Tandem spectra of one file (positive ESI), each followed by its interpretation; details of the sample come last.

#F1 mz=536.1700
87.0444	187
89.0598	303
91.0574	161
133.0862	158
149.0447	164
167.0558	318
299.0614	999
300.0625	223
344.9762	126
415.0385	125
Reads as siloxane background ion. Retention 0.5 min.

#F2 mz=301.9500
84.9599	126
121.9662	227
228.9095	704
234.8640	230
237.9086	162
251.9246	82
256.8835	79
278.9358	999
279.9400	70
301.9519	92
Reads as inorganic or metal-containing ion. Retention 0.5 min.

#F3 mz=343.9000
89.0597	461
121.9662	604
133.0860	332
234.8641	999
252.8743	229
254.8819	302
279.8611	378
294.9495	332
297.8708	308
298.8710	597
Reads as inorganic or metal-containing ion. Retention 0.5 min.

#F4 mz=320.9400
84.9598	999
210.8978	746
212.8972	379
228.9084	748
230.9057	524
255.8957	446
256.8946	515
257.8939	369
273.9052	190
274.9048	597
Reads as inorganic or metal-containing ion. Retention 0.6 min.

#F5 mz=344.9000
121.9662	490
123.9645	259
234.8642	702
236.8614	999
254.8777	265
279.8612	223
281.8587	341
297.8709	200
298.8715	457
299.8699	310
Reads as inorganic or metal-containing ion. Retention 0.6 min.

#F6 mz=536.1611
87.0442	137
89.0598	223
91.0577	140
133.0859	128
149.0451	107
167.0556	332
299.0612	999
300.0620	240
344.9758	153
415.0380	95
Reads as siloxane background ion. Retention 0.6 min.

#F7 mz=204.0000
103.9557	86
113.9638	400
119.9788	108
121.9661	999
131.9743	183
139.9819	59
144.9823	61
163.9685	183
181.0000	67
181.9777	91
Reads as inorganic or metal-containing ion. Retention 0.6 min.

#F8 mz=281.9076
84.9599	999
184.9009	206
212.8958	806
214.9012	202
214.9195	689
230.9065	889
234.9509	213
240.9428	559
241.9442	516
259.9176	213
Reads as inorganic or metal-containing ion. Retention 0.6 min.

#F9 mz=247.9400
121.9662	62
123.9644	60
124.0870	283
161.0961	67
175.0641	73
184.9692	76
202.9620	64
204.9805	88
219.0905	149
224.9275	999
Reads as inorganic or metal-containing ion. Retention 0.7 min.

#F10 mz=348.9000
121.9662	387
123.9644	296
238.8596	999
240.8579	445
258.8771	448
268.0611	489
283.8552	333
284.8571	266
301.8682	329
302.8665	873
Reads as inorganic or metal-containing ion. Retention 0.7 min.

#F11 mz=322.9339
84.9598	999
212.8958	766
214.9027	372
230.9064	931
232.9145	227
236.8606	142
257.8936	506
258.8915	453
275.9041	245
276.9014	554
Tentative formulas, best first: C10H10BrCl2N2O+ 0.20. Retention 0.7 min.

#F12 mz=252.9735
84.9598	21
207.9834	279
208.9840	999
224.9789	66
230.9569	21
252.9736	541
Reads as inorganic or metal-containing ion. Retention 0.7 min.

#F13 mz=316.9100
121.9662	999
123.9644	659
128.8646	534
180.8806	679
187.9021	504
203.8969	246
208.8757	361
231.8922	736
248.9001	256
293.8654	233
Reads as inorganic or metal-containing ion. Retention 0.8 min.

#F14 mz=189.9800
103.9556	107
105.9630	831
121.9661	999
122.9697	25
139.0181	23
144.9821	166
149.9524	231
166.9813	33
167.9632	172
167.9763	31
Reads as inorganic or metal-containing ion. Retention 0.8 min.

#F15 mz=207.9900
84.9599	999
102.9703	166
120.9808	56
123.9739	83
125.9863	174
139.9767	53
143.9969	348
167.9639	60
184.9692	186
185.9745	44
Reads as inorganic or metal-containing ion. Retention 0.8 min.

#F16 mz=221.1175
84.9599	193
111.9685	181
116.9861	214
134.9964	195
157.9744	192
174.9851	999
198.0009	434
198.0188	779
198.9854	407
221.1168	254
Likely formula C13H16O3 ([M+H]+, ion C13H17O3+). Some main peaks are unassigned, so the spectrum may be mixed. Retention 0.8 min.

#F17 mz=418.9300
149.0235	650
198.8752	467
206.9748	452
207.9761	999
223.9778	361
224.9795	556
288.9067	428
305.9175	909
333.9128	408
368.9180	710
Reads as inorganic or metal-containing ion. Retention 0.8 min.

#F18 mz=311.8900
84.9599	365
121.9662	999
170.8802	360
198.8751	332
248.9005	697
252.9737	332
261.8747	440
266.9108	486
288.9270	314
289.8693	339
Reads as inorganic or metal-containing ion. Retention 0.9 min.

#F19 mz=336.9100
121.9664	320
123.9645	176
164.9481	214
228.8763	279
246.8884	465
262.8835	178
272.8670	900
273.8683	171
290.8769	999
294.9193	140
Reads as inorganic or metal-containing ion. Retention 0.9 min.

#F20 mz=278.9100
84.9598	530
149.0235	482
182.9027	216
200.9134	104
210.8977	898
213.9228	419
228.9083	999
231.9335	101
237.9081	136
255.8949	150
Reads as inorganic or metal-containing ion. Retention 0.9 min.

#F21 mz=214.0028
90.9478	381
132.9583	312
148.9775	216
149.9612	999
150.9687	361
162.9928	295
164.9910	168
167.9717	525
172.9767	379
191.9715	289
Reads as inorganic or metal-containing ion. Retention 0.9 min.

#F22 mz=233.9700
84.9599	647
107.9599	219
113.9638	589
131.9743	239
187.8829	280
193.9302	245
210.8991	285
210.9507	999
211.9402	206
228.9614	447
Unknown. Retention 0.9 min.

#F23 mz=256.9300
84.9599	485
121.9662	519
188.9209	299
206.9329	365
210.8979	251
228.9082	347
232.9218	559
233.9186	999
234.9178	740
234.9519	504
Reads as inorganic or metal-containing ion. Retention 0.9 min.

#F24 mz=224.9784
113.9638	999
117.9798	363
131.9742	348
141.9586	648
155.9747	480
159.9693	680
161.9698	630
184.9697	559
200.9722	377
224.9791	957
Reads as inorganic or metal-containing ion. Retention 0.9 min.

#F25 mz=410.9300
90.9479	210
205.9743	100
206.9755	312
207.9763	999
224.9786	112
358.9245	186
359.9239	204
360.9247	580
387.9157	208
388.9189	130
Reads as inorganic or metal-containing ion. Retention 0.9 min.

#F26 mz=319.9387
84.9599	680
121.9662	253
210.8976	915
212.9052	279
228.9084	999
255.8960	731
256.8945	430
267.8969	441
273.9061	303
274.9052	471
Reads as inorganic or metal-containing ion. Retention 0.9 min.

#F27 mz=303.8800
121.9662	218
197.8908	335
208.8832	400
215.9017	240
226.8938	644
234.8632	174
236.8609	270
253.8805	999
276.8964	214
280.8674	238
Reads as inorganic or metal-containing ion. Retention 1.0 min.

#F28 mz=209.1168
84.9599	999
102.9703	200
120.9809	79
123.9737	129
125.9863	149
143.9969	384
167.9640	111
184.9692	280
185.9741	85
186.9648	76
Tentative composition C12H17O3+. This spectrum alone may not be enough to confirm it. Some main peaks are unassigned, so the spectrum may be mixed. Retention 1.0 min.

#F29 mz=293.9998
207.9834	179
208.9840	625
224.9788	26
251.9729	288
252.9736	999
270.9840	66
Reads as inorganic or metal-containing ion. Retention 1.0 min.

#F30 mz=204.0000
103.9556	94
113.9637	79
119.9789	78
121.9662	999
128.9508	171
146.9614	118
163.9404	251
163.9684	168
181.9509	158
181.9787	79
Reads as inorganic or metal-containing ion. Retention 1.0 min.

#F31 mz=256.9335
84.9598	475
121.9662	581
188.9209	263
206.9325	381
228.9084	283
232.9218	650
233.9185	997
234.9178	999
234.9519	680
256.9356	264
Reads as inorganic or metal-containing ion. Retention 1.0 min.

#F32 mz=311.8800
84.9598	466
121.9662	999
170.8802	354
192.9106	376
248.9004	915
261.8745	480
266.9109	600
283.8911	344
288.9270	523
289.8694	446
Reads as inorganic or metal-containing ion. Retention 1.0 min.

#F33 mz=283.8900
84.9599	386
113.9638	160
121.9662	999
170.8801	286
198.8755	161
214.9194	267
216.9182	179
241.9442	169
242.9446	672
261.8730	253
Reads as inorganic or metal-containing ion. Retention 1.0 min.

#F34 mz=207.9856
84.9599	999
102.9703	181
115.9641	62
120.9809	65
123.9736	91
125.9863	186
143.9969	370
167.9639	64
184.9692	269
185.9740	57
Reads as inorganic or metal-containing ion. Retention 1.1 min.

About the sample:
Mass spectrometer: Q Exactive
Run type: blank
Dataset: ONR RatStudy
